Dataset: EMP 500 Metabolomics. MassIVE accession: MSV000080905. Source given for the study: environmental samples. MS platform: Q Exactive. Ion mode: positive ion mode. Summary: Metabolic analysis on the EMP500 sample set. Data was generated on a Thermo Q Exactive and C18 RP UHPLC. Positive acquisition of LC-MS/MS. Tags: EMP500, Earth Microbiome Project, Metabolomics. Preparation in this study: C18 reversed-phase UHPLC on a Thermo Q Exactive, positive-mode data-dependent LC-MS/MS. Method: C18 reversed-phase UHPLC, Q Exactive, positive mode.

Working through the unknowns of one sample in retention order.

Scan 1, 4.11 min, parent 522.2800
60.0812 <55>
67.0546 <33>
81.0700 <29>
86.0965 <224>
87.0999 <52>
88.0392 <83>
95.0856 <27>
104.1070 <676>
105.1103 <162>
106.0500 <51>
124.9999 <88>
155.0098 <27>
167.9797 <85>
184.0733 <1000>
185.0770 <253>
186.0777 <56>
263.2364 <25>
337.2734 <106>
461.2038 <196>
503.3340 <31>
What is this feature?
Low-mass fragments fit 106.0500 C3H8NO3+, 104.1070 C5H14NO+, 88.0392 C3H6NO2+, 86.0965 C5H12N+, 60.0812 C3H10N+. Often a marker: 104.1070 (choline); isomers are possible.

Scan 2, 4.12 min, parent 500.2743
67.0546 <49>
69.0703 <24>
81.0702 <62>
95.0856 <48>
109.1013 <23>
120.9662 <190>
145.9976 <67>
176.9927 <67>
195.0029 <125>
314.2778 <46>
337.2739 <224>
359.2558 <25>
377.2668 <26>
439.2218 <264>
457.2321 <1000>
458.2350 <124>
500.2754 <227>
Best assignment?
Peaks explained: 457.2321 C21H39NaO7P+, 439.2218 C21H37NaO6P+, 337.2739 C21H37O3+, 195.0029 C3H9NaO6P+. Tentatively the lipid LPE 18:2 (C23H44NO7P, [M+Na]+). (p = 0.52)

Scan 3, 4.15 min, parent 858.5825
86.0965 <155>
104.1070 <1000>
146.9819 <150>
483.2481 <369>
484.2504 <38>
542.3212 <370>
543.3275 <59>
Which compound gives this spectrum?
Low-mass fragments fit 104.1070 C5H14NO+, 86.0965 C5H12N+. Often a marker: 104.1070 (choline), 86.0965 (leucine or isoleucine immonium); isomers are possible.

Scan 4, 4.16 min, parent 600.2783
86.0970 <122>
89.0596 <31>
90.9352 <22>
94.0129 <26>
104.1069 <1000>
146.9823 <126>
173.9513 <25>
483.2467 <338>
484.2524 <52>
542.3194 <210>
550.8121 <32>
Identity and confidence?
Low-mass fragments fit 104.1069 C5H14NO+, 86.0970 C5H12N+. Often a marker: 104.1069 (choline); isomers are possible.

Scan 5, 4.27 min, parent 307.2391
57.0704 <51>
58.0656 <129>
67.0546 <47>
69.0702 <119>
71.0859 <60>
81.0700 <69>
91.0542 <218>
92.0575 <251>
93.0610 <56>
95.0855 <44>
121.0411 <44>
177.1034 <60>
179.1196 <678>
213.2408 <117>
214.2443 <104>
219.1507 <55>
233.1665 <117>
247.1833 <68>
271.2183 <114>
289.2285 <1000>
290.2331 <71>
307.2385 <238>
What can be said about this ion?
Mass differences fit H2O to 289.2285, 2 H2O to 271.2183. Low-mass fragments fit 91.0542 C7H7+, 81.0700 C6H9+, 71.0859 C5H11+, 69.0702 C5H9+, 58.0656 C3H8N+, 57.0704 C4H9+. Often a marker: 91.0542 (benzyl or tropylium); isomers are possible.

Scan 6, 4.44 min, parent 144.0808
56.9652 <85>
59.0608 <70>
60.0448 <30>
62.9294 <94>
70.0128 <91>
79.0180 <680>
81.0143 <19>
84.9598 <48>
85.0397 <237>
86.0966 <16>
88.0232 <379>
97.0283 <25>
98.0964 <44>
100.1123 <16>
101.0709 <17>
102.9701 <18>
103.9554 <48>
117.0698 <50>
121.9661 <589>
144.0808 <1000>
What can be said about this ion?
Low-mass fragments fit 117.0698 C9H9+.

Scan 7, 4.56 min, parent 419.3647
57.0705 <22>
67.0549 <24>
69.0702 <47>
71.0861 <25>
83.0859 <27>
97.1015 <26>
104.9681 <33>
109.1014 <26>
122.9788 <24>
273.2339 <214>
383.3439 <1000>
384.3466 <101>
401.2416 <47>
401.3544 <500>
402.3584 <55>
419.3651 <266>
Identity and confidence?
Mass differences fit H2O to 401.3544, 2 H2O to 383.3439. Best ion formula, uncertain: C24H52O3P+. (p = 0.70)

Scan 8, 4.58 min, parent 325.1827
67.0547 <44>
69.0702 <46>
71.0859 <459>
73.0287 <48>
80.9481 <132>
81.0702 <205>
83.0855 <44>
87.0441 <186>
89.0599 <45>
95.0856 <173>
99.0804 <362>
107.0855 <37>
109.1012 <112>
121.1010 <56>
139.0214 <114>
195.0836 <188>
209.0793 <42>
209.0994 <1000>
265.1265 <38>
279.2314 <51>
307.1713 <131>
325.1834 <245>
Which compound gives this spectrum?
Fragments: 209.0994 C12H17OS+, 99.0804 C6H11O+, 71.0859 C5H11+. Likely formula C18H28O3S ([M+H]+, ion C18H29O3S+). (p = 0.83).
Chance of each structure for C18H28O3S [M+H]+: 0.13 CCCCCC(=O)c1ccc(CCCCCCCC(=O)O)s1 (in silico); 0.87 something else

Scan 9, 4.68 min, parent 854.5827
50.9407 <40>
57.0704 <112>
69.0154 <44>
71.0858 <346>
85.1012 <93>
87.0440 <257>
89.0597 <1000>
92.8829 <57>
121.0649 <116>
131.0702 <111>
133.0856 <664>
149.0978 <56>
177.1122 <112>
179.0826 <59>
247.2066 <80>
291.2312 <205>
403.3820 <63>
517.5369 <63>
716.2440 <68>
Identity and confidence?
Fragment formulas: 291.2312 C19H31O2+, 133.0856 C6H13O3+, 121.0649 C8H9O+, 89.0597 C4H9O2+, 87.0440 C4H7O2+, 71.0858 C5H11+. [M+NH4]+ of C43H80O15; a weak lead is CCCCCCCCCc1ccc(OCCOCCOCCOCCOCCOCCOCCOCCOCCOCCOCCOCCOCCOCCO)cc1 or something close to it. (p = 0.52).
Chance of each structure for C43H80O15 [M+NH4]+: 0.33 CCCCCCCCCc1ccc(OCCOCCOCCOCCOCCOCCOCCOCCOCCOCCOCCOCCOCCOCCO)cc1; 0.06 CCC(C)CCC(CC)c1ccc(OCCOCCOCCOCCOCCOCCOCCOCCOCCOCCOCCOCCOCCOCCO)cc1; 0.04 CCCCCCC(C)(C)c1ccc(OCCOCCOCCOCCOCCOCCOCCOCCOCCOCCOCCOCCOCCOCCO)cc1; 0.57 something else

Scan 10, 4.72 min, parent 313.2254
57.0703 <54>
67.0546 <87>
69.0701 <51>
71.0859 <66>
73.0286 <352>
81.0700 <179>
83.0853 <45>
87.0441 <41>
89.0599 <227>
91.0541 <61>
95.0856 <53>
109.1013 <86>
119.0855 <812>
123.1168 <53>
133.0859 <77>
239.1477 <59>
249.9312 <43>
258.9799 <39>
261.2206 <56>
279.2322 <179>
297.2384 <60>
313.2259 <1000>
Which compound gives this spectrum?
Low-mass fragments fit 119.0855 C9H11+, 109.1013 C8H13+, 91.0541 C7H7+, 89.0599 C4H9O2+, 81.0700 C6H9+, 73.0286 C3H5O2+, 71.0859 C5H11+, 67.0546 C5H7+. Often a marker: 89.0599 (polyethylene glycol unit); isomers are possible.

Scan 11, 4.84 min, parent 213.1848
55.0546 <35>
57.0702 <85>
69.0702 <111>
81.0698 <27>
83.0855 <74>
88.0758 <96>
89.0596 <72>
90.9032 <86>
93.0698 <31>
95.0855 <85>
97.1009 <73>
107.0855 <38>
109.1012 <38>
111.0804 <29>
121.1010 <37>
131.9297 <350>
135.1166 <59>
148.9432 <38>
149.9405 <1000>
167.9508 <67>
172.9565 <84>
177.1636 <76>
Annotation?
Likely inorganic or metal-containing ion. (p = 0.80)

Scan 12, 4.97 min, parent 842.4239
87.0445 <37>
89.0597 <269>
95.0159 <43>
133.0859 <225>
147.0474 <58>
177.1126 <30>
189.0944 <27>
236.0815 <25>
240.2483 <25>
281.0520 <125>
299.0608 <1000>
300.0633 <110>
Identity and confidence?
Low-mass fragments fit 133.0859 C6H13O3+, 89.0597 C4H9O2+. Often a marker: 133.0859 (polyethylene glycol unit), 89.0597 (polyethylene glycol unit); isomers are possible.

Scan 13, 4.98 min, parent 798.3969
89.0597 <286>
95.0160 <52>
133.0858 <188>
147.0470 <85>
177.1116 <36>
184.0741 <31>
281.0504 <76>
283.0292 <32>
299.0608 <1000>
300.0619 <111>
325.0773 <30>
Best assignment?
Likely siloxane background ion. (p = 0.95)

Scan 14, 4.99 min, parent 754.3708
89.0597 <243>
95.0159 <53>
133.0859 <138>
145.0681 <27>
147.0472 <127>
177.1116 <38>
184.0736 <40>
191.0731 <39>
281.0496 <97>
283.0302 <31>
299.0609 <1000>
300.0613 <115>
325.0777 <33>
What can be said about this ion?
Likely siloxane background ion. (p = 0.95)

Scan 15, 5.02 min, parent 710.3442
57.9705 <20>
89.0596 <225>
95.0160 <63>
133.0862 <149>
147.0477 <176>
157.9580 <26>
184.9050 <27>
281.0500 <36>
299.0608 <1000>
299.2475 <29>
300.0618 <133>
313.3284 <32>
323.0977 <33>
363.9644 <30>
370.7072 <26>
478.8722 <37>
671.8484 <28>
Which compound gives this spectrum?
Likely siloxane background ion. (p = 0.95)

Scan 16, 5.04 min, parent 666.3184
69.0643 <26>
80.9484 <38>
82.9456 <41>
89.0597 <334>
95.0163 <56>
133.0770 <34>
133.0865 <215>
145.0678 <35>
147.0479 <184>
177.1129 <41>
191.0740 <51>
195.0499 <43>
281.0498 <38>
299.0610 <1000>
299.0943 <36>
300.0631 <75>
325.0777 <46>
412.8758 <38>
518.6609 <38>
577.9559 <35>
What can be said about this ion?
Likely siloxane background ion. (p = 0.95)

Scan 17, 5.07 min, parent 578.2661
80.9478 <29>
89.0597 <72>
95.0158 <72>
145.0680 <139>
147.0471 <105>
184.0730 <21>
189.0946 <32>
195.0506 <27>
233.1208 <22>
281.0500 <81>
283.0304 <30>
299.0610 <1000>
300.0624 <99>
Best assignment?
Likely siloxane background ion. (p = 0.95)

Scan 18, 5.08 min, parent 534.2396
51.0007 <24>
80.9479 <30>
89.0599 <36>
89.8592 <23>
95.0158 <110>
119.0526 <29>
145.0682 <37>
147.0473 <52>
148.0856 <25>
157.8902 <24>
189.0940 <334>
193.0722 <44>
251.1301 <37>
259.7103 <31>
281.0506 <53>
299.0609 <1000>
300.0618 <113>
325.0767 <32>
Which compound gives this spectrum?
Likely siloxane background ion. (p = 0.95)

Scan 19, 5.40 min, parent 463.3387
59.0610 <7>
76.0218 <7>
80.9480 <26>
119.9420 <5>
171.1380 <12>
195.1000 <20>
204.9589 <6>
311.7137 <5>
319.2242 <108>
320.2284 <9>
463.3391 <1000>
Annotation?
Best ion formula, uncertain: C28H47O5+. A better scan would help confirm this.

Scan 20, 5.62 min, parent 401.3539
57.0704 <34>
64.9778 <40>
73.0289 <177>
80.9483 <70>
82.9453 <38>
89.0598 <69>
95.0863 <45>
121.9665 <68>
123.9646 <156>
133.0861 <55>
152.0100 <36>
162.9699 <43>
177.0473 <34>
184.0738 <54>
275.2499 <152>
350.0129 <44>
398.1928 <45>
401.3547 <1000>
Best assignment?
Low-mass fragments fit 133.0861 C6H13O3+, 95.0863 C7H11+, 89.0598 C4H9O2+, 73.0289 C3H5O2+, 57.0704 C4H9+. Often a marker: 133.0861 (polyethylene glycol unit), 89.0598 (polyethylene glycol unit); isomers are possible.

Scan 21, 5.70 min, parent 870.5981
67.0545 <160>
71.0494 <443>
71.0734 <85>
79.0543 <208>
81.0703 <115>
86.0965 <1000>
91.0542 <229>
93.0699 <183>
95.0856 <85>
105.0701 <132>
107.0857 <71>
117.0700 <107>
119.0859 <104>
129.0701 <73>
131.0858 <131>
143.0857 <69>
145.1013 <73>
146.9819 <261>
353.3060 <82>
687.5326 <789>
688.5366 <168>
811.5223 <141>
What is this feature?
Low-mass fragments fit 131.0858 C10H11+, 105.0701 C8H9+, 93.0699 C7H9+, 91.0542 C7H7+, 86.0965 C5H12N+, 79.0543 C6H7+, 71.0494 C4H7O+, 67.0545 C5H7+. Often a marker: 91.0542 (benzyl or tropylium); isomers are possible.

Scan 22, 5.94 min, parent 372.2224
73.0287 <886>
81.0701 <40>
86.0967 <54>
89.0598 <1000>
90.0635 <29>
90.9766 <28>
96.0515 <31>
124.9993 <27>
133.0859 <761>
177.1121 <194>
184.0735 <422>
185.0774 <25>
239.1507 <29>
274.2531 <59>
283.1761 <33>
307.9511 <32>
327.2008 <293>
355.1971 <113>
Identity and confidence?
Mass differences fit NH3 to 355.1971, CH3NO to 327.2008. Tentative formulas, best first: C15H34NO9+ (82% of fragment height). If C15H34NO9+: fragment formulas: 89.0598 C4H9O2+, 73.0287 C3H5O2+.
